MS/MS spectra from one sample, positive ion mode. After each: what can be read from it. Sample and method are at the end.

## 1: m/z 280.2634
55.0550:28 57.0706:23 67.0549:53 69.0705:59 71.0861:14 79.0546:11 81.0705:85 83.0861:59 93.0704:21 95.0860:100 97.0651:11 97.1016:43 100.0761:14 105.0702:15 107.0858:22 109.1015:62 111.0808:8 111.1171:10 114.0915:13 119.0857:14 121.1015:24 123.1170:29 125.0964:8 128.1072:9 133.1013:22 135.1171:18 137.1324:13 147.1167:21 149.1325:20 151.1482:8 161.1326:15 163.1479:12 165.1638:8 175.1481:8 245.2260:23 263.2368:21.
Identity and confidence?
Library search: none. Formula: undetermined. Small ions: 165.1638 C12H21+, 163.1479 C12H19+, 151.1482 C11H19+, 149.1325 C11H17+, 137.1324 C10H17+, 135.1171 C10H15+, 128.1072 C7H14NO+, 125.0964 C8H13O+, 123.1170 C9H15+, 114.0915 C6H12NO+, 111.1171 C8H15+, 111.0808 C7H11O+, 109.1015 C8H13+, 107.0858 C8H11+, 100.0761 C5H10NO+, 97.1016 C7H13+, 97.0651 C6H9O+, 95.0860 C7H11+, 93.0704 C7H9+, 83.0861 C6H11+, 81.0705 C6H9+, 79.0546 C6H7+, 71.0861 C5H11+, 69.0705 C5H9+, 67.0549 C5H7+. Retention 408 s.

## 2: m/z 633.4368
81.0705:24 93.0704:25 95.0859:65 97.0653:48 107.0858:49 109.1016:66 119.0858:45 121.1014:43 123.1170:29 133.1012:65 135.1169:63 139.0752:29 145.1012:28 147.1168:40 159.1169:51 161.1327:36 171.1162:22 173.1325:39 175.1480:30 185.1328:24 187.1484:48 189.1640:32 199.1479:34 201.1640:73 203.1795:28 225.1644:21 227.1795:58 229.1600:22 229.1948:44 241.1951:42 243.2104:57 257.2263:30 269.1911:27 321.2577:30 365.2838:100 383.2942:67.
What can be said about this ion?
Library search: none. Formula: undetermined. Small ions: 173.1325 C13H17+, 161.1327 C12H17+, 159.1169 C12H15+, 147.1168 C11H15+, 145.1012 C11H13+, 135.1169 C10H15+, 133.1012 C10H13+, 123.1170 C9H15+, 119.0858 C9H11+, 109.1016 C8H13+, 107.0858 C8H11+, 97.0653 C6H9O+, 95.0859 C7H11+, 93.0704 C7H9+, 81.0705 C6H9+. Retention 409 s.

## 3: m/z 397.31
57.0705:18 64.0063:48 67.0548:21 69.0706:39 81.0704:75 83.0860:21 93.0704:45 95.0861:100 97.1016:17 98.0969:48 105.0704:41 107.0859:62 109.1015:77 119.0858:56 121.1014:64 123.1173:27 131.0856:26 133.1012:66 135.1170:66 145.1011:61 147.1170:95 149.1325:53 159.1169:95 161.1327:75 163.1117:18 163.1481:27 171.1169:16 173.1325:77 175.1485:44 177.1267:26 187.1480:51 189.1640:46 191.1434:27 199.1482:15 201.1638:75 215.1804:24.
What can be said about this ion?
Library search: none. Formula: undetermined. Small ions: 173.1325 C13H17+, 171.1169 C13H15+, 163.1481 C12H19+, 163.1117 C11H15O+, 161.1327 C12H17+, 159.1169 C12H15+, 149.1325 C11H17+, 147.1170 C11H15+, 145.1011 C11H13+, 135.1170 C10H15+, 133.1012 C10H13+, 131.0856 C10H11+, 123.1173 C9H15+, 119.0858 C9H11+, 109.1015 C8H13+, 107.0859 C8H11+, 105.0704 C8H9+, 98.0969 C6H12N+, 97.1016 C7H13+, 95.0861 C7H11+, 93.0704 C7H9+, 83.0860 C6H11+, 81.0704 C6H9+, 67.0548 C5H7+, 57.0705 C4H9+. Retention 412 s.

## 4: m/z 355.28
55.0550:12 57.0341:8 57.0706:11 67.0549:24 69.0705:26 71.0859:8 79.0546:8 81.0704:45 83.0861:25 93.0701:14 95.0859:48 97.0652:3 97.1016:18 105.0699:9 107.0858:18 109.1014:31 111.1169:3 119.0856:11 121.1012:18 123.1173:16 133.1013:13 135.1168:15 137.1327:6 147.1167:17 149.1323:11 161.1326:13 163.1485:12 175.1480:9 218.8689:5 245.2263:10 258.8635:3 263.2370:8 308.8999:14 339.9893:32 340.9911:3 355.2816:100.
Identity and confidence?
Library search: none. Formula: undetermined. Small ions: 163.1485 C12H19+, 149.1323 C11H17+, 147.1167 C11H15+, 137.1327 C10H17+, 135.1168 C10H15+, 133.1013 C10H13+, 123.1173 C9H15+, 119.0856 C9H11+, 111.1169 C8H15+, 109.1014 C8H13+, 107.0858 C8H11+, 105.0699 C8H9+, 97.1016 C7H13+, 97.0652 C6H9O+, 95.0859 C7H11+, 93.0701 C7H9+, 83.0861 C6H11+, 81.0704 C6H9+, 79.0546 C6H7+, 71.0859 C5H11+, 69.0705 C5H9+, 57.0341 C3H5O+. Retention 413 s.

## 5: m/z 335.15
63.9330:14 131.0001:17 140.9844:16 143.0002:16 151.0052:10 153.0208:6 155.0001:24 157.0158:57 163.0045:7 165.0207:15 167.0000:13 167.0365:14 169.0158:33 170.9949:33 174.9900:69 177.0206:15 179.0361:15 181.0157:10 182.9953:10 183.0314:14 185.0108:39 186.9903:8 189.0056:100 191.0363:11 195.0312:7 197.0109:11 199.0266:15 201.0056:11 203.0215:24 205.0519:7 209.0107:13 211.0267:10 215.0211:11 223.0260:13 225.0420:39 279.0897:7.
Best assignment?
Likely nickel adduct ion: NiC16H27N3O+. (p = 0.84). Retention 414 s.

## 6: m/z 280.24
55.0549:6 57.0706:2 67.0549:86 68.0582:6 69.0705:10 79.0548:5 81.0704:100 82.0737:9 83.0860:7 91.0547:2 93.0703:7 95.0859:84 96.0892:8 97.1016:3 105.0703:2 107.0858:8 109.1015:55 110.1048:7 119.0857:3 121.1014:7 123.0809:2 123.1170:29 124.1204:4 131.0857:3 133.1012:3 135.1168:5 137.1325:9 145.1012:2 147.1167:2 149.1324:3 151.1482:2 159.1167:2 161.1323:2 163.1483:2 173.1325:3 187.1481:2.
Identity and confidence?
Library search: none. Formula: undetermined. Small ions: 137.1325 C10H17+, 123.1170 C9H15+, 109.1015 C8H13+, 107.0858 C8H11+, 95.0859 C7H11+, 93.0703 C7H9+, 83.0860 C6H11+, 81.0704 C6H9+, 69.0705 C5H9+, 67.0549 C5H7+. Retention 414 s.

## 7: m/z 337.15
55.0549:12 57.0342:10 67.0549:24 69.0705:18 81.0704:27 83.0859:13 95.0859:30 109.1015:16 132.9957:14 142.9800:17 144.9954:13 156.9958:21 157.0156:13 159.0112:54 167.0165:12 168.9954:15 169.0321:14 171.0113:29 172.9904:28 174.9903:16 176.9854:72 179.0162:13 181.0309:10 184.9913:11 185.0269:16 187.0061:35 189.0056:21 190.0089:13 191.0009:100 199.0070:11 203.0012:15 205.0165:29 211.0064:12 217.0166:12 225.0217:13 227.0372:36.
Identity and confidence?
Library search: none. Formula: undetermined. Small ions: 109.1015 C8H13+, 95.0859 C7H11+, 83.0859 C6H11+, 81.0704 C6H9+, 69.0705 C5H9+, 67.0549 C5H7+. Retention 414 s.

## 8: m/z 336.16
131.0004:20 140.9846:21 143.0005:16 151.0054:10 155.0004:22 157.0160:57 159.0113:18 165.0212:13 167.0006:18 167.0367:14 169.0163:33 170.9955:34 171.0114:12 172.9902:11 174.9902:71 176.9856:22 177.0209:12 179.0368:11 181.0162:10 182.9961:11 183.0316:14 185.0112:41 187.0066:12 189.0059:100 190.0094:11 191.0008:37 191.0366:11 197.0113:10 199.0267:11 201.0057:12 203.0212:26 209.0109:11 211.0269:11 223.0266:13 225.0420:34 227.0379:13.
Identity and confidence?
Reads as metal adduct ion. (p = 0.64). Retention 414 s.

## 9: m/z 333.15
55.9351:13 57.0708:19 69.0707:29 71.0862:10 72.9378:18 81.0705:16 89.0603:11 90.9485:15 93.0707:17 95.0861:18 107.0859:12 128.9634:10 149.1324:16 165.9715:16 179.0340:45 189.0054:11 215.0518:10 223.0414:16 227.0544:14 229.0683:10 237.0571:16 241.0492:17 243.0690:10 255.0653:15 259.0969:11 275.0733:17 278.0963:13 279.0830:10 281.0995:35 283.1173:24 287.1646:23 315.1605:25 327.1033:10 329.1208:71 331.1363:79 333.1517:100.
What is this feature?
Likely iron adduct ion: FeC16H27N3O+. A better scan would help confirm this. (p = 0.69). Retention 415 s.

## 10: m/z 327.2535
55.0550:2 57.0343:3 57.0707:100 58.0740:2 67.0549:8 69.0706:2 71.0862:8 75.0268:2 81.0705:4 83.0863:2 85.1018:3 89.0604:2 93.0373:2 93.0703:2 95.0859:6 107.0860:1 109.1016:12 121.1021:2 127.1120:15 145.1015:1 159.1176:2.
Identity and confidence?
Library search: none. Formula: undetermined. Small ions: 127.1120 C8H15O+, 109.1016 C8H13+, 95.0859 C7H11+. Retention 415 s.

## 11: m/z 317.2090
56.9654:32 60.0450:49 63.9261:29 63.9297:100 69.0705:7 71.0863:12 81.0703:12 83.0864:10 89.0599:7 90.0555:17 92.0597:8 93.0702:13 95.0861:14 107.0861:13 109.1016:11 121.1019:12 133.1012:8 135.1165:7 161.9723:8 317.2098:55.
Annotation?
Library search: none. Formula: undetermined. Small ions: 135.1165 C10H15+, 133.1012 C10H13+, 109.1016 C8H13+, 107.0861 C8H11+, 95.0861 C7H11+, 93.0702 C7H9+, 90.0555 C3H8NO2+, 89.0599 C4H9O2+, 81.0703 C6H9+, 69.0705 C5H9+, 60.0450 C2H6NO+. Retention 415 s.

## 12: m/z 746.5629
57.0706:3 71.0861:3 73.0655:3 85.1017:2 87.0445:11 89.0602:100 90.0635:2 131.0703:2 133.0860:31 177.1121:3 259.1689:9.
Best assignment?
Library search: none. Formula: undetermined. Small ions: 133.0860 C6H13O3+, 89.0602 C4H9O2+, 87.0445 C4H7O2+. Often a marker: 133.0860 (polyethylene glycol unit), 89.0602 (polyethylene glycol unit); isomers are possible. Retention 417 s.

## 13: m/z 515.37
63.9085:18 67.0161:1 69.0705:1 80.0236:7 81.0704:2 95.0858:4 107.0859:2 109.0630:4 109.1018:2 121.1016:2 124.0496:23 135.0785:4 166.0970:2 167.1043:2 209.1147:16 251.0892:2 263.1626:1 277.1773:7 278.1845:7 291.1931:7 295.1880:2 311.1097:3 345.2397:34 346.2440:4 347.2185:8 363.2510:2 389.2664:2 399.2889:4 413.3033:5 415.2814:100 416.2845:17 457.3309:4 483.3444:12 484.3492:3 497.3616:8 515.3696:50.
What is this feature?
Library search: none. Formula: undetermined. Retention 419 s.

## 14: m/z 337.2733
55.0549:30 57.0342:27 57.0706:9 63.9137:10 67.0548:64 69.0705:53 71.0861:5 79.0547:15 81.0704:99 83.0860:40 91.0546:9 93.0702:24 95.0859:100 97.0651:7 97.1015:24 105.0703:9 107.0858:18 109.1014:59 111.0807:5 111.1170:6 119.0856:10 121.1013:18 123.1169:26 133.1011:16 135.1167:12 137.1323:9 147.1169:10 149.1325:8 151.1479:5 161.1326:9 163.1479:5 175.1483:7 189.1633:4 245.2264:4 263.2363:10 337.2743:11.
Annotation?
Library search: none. Formula: undetermined. Small ions: 163.1479 C12H19+, 161.1326 C12H17+, 149.1325 C11H17+, 147.1169 C11H15+, 137.1323 C10H17+, 135.1167 C10H15+, 133.1011 C10H13+, 123.1169 C9H15+, 119.0856 C9H11+, 111.1170 C8H15+, 111.0807 C7H11O+, 109.1014 C8H13+, 107.0858 C8H11+, 105.0703 C8H9+, 97.1015 C7H13+, 97.0651 C6H9O+, 95.0859 C7H11+, 93.0702 C7H9+, 91.0546 C7H7+, 83.0860 C6H11+, 81.0704 C6H9+, 79.0547 C6H7+, 71.0861 C5H11+, 69.0705 C5H9+, 67.0548 C5H7+. Retention 420 s.

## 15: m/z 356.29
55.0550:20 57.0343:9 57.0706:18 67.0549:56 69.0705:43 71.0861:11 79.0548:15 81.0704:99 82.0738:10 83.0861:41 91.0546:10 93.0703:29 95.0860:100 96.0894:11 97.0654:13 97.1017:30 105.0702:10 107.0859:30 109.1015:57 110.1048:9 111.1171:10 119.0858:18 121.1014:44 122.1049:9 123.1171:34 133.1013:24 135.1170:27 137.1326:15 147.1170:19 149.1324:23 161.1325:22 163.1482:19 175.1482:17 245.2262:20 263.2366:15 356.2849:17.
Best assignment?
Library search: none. Formula: undetermined. Small ions: 163.1482 C12H19+, 149.1324 C11H17+, 147.1170 C11H15+, 137.1326 C10H17+, 135.1170 C10H15+, 133.1013 C10H13+, 123.1171 C9H15+, 119.0858 C9H11+, 111.1171 C8H15+, 109.1015 C8H13+, 107.0859 C8H11+, 105.0702 C8H9+, 97.1017 C7H13+, 97.0654 C6H9O+, 95.0860 C7H11+, 93.0703 C7H9+, 91.0546 C7H7+, 83.0861 C6H11+, 81.0704 C6H9+, 79.0548 C6H7+, 71.0861 C5H11+. Retention 420 s.

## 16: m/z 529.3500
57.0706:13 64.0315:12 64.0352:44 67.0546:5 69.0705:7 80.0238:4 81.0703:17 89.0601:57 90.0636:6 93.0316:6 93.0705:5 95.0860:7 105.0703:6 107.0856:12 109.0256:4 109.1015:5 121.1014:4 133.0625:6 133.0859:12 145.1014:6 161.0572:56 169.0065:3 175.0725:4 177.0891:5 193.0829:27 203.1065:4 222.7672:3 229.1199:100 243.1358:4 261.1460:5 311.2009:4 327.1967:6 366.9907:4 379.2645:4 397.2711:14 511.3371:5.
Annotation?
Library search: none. Formula: undetermined. Small ions: 145.1014 C11H13+, 133.0859 C6H13O3+, 107.0856 C8H11+, 105.0703 C8H9+, 95.0860 C7H11+, 89.0601 C4H9O2+, 81.0703 C6H9+, 69.0705 C5H9+. Often a marker: 89.0601 (polyethylene glycol unit); isomers are possible. Retention 423 s.

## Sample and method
Sample origin: Euphorbiaceae
Instrument: Q-Exactive Plus
Preparation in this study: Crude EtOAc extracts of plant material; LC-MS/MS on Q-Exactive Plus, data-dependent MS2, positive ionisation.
Method: Q-Exactive Plus, ddMS2, positive mode
Setting: New Caledonia
Extract: ethyl acetate
Material: plant crude extract
Dataset: New Caledonian Euphorbiaceae part2
MassIVE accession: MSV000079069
